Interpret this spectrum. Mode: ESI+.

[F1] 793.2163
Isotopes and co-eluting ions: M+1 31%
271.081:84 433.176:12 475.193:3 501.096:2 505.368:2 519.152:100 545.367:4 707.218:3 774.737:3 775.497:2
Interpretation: Best ion formula, uncertain: C34H42NaO20+. This scan alone may not settle the call. Observed at 3131 s. Energy setting: 35.
Assigned peaks: 519.152: C16H32NaO17+ | 271.081: C12H15O7+

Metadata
Listed for the study as a whole: Petroselinum crispum, blank sample
Instrument: LTQ-FT (Thermo Fisher Scientific)
This injection: treatment: cultivation shelf grown; tissue: shoot; organism: Petroselinum crispum; cultivar: Paramount
Study: LC-MS analysis of parsley
